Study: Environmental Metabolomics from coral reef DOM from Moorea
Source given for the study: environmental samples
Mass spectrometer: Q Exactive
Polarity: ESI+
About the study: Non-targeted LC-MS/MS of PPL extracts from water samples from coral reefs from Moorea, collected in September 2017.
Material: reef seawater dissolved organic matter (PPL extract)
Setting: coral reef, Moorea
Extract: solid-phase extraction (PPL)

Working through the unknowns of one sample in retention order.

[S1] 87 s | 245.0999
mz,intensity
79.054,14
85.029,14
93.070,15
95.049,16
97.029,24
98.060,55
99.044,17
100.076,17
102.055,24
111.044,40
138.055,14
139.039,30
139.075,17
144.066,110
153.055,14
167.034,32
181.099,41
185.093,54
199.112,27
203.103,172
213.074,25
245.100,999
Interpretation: By mass alone: 139.039 C7H7O3+, 102.055 C4H8NO2+, 100.076 C5H10NO+, 99.044 C5H7O2+, 98.060 C5H8NO+.

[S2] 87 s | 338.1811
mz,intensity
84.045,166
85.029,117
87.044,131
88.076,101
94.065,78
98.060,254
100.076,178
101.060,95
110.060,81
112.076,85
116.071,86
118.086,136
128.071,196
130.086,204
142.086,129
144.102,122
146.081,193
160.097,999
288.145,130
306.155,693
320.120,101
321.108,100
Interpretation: By mass alone: 160.097 C7H14NO3+, 146.081 C6H12NO3+, 130.086 C6H12NO2+, 128.071 C6H10NO2+, 98.060 C5H8NO+.

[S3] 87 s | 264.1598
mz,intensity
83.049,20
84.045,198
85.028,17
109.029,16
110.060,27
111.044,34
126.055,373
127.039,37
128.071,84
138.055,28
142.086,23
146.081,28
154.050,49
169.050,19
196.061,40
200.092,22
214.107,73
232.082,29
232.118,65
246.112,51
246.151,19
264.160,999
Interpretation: By mass alone: 154.050 C7H8NO3+, 128.071 C6H10NO2+, 127.039 C6H7O3+, 126.055 C6H8NO2+, 84.045 C4H6NO+. Possible markers: 84.045 (glutamate or glutamine fragment).

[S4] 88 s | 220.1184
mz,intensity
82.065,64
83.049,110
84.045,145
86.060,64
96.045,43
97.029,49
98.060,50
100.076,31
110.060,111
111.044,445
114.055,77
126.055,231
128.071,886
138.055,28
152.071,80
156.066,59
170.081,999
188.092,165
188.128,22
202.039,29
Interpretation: By mass alone: 128.071 C6H10NO2+, 114.055 C5H8NO2+, 84.045 C4H6NO+, 83.049 C5H7O+, 82.065 C5H8N+.

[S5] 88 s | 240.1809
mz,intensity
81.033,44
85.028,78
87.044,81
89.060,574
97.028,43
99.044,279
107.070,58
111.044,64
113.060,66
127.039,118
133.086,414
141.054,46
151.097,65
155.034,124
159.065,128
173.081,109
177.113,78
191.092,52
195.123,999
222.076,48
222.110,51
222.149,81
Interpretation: By mass alone: 151.097 C6H15O4+, 107.070 C4H11O3+.

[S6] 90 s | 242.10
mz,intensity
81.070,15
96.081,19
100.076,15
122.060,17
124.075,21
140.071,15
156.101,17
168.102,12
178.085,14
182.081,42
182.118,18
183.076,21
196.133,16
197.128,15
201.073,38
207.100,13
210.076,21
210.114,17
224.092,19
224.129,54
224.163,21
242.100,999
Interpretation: By mass alone: 100.076 C5H10NO+, 96.081 C6H10N+, 81.070 C6H9+.

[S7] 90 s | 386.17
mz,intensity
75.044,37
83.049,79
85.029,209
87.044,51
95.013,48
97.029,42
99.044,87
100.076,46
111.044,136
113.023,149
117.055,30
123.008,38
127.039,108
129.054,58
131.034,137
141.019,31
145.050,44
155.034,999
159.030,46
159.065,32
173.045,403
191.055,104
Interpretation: By mass alone: 173.045 C7H9O5+, 155.034 C7H7O4+, 131.034 C5H7O4+, 113.023 C5H5O3+, 85.029 C4H5O2+.

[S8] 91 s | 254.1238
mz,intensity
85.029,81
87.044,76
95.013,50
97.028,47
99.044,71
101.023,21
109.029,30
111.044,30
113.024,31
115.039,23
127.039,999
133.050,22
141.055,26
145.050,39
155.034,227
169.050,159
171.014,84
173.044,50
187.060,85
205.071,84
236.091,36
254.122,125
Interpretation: By mass alone: 87.044 C4H7O2+.

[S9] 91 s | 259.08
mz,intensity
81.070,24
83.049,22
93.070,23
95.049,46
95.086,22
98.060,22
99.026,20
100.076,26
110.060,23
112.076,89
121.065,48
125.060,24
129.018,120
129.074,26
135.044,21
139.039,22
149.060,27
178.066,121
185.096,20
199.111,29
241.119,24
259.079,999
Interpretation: By mass alone: 129.018 C5H5O4+, 121.065 C8H9O+, 112.076 C6H10NO+, 100.076 C5H10NO+, 95.049 C6H7O+.

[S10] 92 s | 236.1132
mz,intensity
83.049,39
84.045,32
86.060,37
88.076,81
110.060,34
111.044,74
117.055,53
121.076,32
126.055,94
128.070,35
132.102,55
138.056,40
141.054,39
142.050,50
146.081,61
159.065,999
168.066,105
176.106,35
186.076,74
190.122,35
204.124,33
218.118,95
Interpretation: By mass alone: 159.065 C7H11O4+, 146.081 C6H12NO3+, 132.102 C6H14NO2+, 117.055 C5H9O3+, 88.076 C4H10NO+.

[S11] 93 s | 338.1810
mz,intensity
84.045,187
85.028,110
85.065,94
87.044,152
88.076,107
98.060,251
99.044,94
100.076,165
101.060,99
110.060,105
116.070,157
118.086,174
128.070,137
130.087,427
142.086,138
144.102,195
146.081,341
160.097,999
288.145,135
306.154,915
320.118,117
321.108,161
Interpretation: By mass alone: 160.097 C7H14NO3+, 146.081 C6H12NO3+, 144.102 C7H14NO2+, 130.087 C6H12NO2+, 98.060 C5H8NO+.

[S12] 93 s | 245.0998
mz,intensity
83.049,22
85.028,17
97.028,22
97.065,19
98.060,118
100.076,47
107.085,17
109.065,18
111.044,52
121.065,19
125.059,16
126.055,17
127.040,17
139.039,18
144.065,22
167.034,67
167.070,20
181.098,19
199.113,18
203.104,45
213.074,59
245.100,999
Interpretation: By mass alone: 121.065 C8H9O+, 109.065 C7H9O+, 100.076 C5H10NO+, 98.060 C5H8NO+, 83.049 C5H7O+.

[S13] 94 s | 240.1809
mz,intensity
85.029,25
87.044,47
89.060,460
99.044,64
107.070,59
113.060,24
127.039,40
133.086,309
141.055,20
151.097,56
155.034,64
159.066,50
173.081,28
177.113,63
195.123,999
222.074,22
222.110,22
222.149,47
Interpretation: By mass alone: 151.097 C6H15O4+, 107.070 C4H11O3+.

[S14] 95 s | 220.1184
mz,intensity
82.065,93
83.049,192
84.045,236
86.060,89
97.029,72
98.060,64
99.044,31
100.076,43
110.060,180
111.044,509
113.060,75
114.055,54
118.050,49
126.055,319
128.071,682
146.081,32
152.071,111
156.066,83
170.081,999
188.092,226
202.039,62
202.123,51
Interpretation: By mass alone: 128.071 C6H10NO2+, 86.060 C4H8NO+, 84.045 C4H6NO+, 83.049 C5H7O+, 82.065 C5H8N+. Possible markers: 84.045 (glutamate or glutamine fragment).

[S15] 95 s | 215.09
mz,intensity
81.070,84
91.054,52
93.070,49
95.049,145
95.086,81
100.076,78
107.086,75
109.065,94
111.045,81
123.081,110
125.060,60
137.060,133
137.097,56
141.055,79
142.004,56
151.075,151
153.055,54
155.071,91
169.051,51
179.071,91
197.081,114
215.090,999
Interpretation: By mass alone: 155.071 C8H11O3+, 137.060 C8H9O2+, 123.081 C8H11O+, 109.065 C7H9O+, 95.049 C6H7O+.

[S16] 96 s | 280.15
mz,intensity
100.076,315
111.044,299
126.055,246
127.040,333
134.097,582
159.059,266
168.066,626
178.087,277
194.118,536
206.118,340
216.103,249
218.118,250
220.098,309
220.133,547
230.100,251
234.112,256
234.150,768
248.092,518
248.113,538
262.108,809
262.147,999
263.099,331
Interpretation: By mass alone: 134.097 C9H12N+, 100.076 C5H10NO+.

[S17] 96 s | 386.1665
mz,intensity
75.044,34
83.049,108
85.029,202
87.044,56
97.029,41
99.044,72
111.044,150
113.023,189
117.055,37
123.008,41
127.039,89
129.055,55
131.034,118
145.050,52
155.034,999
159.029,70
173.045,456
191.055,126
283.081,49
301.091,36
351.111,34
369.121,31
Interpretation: By mass alone: 173.045 C7H9O5+, 155.034 C7H7O4+, 113.023 C5H5O3+, 111.044 C6H7O2+, 85.029 C4H5O2+.

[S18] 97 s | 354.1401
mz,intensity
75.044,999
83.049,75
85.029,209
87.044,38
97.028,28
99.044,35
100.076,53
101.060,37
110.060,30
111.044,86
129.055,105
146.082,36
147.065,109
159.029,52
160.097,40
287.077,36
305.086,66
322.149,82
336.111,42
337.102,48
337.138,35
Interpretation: By mass alone: 147.065 C6H11O4+, 129.055 C6H9O3+, 111.044 C6H7O2+, 85.029 C4H5O2+, 75.044 C3H7O2+.

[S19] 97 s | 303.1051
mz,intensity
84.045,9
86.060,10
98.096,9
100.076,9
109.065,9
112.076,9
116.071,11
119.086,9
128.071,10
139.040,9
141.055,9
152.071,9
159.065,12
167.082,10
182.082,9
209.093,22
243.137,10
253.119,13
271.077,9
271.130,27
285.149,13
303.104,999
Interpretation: By mass alone: 167.082 C8H11N2O2+, 159.065 C7H11O4+, 128.071 C6H10NO2+, 116.071 C5H10NO2+, 86.060 C4H8NO+.

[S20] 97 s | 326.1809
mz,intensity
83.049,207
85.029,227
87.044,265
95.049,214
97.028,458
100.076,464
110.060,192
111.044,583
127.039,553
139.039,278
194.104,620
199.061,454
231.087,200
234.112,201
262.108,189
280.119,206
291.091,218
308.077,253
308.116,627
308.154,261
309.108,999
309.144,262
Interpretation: By mass alone: 111.044 C6H7O2+, 100.076 C5H10NO+, 97.028 C5H5O2+, 87.044 C4H7O2+, 85.029 C4H5O2+.

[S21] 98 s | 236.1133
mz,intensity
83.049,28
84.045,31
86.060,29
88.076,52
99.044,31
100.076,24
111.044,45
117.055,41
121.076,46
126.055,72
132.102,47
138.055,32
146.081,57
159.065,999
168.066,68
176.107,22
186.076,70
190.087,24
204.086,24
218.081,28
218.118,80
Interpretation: By mass alone: 159.065 C7H11O4+, 146.081 C6H12NO3+, 88.076 C4H10NO+.

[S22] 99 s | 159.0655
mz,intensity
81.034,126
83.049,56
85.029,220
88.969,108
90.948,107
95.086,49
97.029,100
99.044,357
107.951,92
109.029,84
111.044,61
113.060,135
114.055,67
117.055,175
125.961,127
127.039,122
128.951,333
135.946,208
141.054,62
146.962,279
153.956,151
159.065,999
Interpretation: By mass alone: 117.055 C5H9O3+, 113.060 C6H9O2+, 99.044 C5H7O2+, 85.029 C4H5O2+, 81.034 C5H5O+.
